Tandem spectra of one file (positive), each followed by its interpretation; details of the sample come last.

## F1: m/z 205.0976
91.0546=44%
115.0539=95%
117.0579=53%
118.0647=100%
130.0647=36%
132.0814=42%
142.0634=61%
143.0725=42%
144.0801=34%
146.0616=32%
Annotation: Tentatively Tryptophan, NC(Cc1c[nH]c2ccccc12)C(=O)O (C11H12N2O2, [M+H]+). RT 119 s.
Ranked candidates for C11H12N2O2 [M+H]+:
- Tryptophan, NC(Cc1c[nH]c2ccccc12)C(=O)O: 50%
- something else: 50%
Peaks:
- 144.0801 C10H10N+ (loss of CH3NO2)
- 143.0725 C10H9N+•
- 132.0814 C9H10N+ (loss of C2H3NO2)
- 130.0647 C9H8N+ (loss of C2H5NO2)
- 118.0647 C8H8N+ (loss of C3H5NO2)
- 117.0579 C8H7N+•
- 115.0539 C9H7+ (loss of C2H6N2O2)
- 91.0546 C7H7+ (loss of C4H6N2O2)

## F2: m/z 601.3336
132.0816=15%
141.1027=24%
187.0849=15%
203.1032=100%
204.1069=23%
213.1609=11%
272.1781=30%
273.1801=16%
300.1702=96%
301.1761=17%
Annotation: Likely formula C30H44N6O7 ([M+H]+, ion C30H45N6O7+). Likely class: Polypeptides. A better scan would help confirm this. RT 225 s.
Ranked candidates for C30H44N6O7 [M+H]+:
- CC(C)CC(N)C(=O)NC(Cc1c[nH]c2ccccc12)C(=O)NC(C(=O)N1CCCC1C(=O)NC(CO)C(=O)O)C(C)C (in silico): 12%
- CCC(C)C(N)C(=O)NC(Cc1c[nH]c2ccccc12)C(=O)NC(C(=O)N1CCCC1C(=O)NC(CO)C(=O)O)C(C)C (in silico): 4%
- something else: 84%
Peaks:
- 300.1702 C17H22N3O2+
- 272.1781 C18H24O2+•
- 213.1609 C11H21N2O2+
- 141.1027 C7H13N2O+
- 132.0816 C9H10N+

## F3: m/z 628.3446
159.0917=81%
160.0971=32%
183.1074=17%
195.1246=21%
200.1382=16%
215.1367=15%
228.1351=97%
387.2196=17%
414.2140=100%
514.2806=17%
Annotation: Ion formula probably C31H46N7O7+. RT 239 s.
Peaks:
- 414.2140 C21H28N5O4+
- 387.2196 C24H27N4O+
- 200.1382 C9H18N3O2+
- 195.1246 C9H15N4O+
- 159.0917 C10H11N2+

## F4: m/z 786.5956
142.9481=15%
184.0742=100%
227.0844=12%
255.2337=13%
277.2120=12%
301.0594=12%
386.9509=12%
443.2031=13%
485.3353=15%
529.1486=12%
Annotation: The ion is C44H85NO8P+. A better scan would help confirm this. RT 436 s.

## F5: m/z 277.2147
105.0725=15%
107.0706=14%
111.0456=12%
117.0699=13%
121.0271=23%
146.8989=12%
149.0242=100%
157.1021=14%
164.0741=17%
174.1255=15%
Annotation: Low-mass fragments fit 117.0699 C9H9+, 107.0706 C4H11O3+. RT 472 s.

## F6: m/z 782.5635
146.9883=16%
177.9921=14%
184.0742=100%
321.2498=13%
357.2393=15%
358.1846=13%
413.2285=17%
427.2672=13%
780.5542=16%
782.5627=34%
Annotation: Probably PC 36:4, C44H80NO8P, as [M+H]+. A better scan would help confirm this. RT 480 s.

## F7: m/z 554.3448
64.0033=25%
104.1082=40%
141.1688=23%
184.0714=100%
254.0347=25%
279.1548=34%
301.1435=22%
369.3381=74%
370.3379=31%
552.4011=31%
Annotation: Ion formula probably C26H53NO9P+. A better scan would help confirm this. RT 495 s.
Peaks:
- 369.3381 C23H45O3+ (loss of C3H8NO6P)
- 301.1435 C18H21O4+
- 184.0714 C9H12O4+•

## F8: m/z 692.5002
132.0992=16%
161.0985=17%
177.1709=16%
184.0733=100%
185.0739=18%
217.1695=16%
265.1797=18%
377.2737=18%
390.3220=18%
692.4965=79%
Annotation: Tentatively the lipid LPC 32:5 (C40H72NO7P, [M+H-H2O]+). RT 534 s.

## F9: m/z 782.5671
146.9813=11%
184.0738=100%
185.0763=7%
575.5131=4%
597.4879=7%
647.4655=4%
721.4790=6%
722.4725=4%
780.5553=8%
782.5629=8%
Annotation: Ion formula probably C44H81NO8P+. RT 537 s.
Peaks:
- 782.5629 C44H81NO8P+ (precursor)
- 184.0738 C5H15NO4P+

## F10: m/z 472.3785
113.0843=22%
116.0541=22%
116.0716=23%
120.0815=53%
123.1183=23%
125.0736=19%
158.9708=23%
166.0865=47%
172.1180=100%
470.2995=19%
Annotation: Ion formula probably C30H50NO3+. A better scan would help confirm this. Much of the strong signal is not assigned to this ion. RT 610 s.

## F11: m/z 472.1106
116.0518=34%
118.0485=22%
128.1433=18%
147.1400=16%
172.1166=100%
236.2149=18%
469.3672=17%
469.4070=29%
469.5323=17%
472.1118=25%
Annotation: Low-mass fragments fit 128.1433 C8H18N+, 118.0485 C4H8NO3+. RT 677 s.

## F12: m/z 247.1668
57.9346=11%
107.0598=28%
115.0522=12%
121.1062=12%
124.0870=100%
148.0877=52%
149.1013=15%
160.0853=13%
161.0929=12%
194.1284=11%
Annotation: Ion formula probably C12H19N6+. This spectrum alone may not be enough to confirm it. RT 706 s.
Peaks:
- 194.1284 C8H14N6+•
- 148.0877 C8H10N3+ (loss of C4H9N3)
- 124.0870 C6H10N3+ (loss of C6H9N3)
- 107.0598 C6H7N2+ (loss of C6H12N4)

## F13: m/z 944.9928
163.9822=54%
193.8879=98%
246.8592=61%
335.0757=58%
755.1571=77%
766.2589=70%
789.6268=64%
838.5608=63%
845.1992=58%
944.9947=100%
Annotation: Unassigned. RT 826 s.

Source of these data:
Organism: Pseudomonas aeruginosa
Instrument: maXis
Sample metadata: strain: PACF08; treatment: bicarbonate
Dataset: Bicarbonate and Pseudomonas 3D
